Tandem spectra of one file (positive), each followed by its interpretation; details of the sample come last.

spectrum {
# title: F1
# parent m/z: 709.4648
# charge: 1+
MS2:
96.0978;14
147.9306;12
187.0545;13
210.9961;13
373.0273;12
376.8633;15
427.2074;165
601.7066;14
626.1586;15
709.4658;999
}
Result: Best ion formula, uncertain: C41H66NaO8+. This scan alone may not settle the call. RT 15.8 min.

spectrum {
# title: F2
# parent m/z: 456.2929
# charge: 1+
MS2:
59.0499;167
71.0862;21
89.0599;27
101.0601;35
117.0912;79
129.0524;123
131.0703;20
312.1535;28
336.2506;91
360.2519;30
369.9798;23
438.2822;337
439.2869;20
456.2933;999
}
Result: Best ion formula, uncertain: C22H43NNaO7+. RT 15.8 min.
Fragment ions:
456.2933 C22H43NNaO7+ (precursor)
131.0703 C6H11O3+
129.0524 C4H10NaO3+
117.0912 C6H13O2+
101.0601 C5H9O2+
89.0599 C4H9O2+
71.0862 C5H11+
59.0499 C3H7O+

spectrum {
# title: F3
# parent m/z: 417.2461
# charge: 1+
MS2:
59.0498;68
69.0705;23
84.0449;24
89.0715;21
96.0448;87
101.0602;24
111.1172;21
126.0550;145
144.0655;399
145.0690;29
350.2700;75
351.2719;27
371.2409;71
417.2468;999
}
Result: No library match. Candidate ion formulas, none certain: C17H33N6O6+ (76% of fragment height). Precursor loses CH2O2 to 371.2409. Fragments with one fitting formula: 144.0655 C6H10NO3+, 126.0550 C6H8NO2+, 111.1172 C8H15+, 101.0602 C5H9O2+, 96.0448 C5H6NO+, 89.0715 C3H9N2O+, 84.0449 C4H6NO+, 69.0705 C5H9+, 59.0498 C3H7O+. RT 15.9 min.

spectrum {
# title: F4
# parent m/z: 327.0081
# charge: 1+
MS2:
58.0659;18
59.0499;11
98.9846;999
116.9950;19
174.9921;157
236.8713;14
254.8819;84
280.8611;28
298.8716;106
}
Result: Best ion formula, uncertain: C9H19Cl3O4P+. RT 15.9 min.

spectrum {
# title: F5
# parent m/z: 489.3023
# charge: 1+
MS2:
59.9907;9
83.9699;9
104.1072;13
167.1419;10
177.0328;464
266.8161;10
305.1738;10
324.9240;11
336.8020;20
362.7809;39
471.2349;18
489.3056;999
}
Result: The ion is C23H46NaO9+. This ion alone may not settle the call. RT 15.9 min.

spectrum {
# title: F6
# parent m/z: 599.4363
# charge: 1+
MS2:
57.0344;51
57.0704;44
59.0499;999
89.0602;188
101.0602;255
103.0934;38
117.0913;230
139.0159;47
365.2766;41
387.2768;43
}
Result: [M+H]+ of C30H62O11; a weak lead is CC(O)COC(C)COC(C)COC(C)COC(C)COCC(C)OCC(C)OCC(C)OCC(C)OCC(C)O or something close to it. RT 16.0 min.
Candidates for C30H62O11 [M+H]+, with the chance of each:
PPG (10), CC(O)COC(C)COC(C)COC(C)COC(C)COC(C)COC(C)COC(C)COC(C)COC(C)CO (0.30)
CC(O)COC(C)COC(C)COC(C)COC(C)COCC(C)OCC(C)OCC(C)OCC(C)OCC(C)O (0.13)
other (0.57)
Fragment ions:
117.0913 C6H13O2+
101.0602 C5H9O2+
89.0602 C4H9O2+
59.0499 C3H7O+
57.0704 C4H9+
57.0344 C3H5O+

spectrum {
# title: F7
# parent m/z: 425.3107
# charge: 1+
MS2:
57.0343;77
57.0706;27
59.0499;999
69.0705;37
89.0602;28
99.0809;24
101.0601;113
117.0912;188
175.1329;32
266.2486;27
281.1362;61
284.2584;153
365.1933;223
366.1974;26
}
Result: [M+H]+ of C21H44O8, probably PPG (7), CC(O)COC(C)COC(C)COC(C)COC(C)COC(C)COC(C)CO. RT 16.0 min.
Candidates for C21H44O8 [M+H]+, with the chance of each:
PPG (7), CC(O)COC(C)COC(C)COC(C)COC(C)COC(C)COC(C)CO (0.70)
other (0.30)
Fragment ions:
117.0912 C6H13O2+
101.0601 C5H9O2+
59.0499 C3H7O+
57.0343 C3H5O+

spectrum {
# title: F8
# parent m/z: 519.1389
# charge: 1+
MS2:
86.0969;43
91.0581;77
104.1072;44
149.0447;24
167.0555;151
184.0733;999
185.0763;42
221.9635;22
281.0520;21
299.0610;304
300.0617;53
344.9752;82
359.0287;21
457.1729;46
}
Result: Reads as metal adduct ion. RT 16.0 min.

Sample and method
Organism or sample type: Bathymodiolus brooksi
Acquired on: Q Exactive
Preparation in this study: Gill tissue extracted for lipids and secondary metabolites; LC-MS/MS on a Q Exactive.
Material: gill tissue
Dataset: Bathymodiolus comp
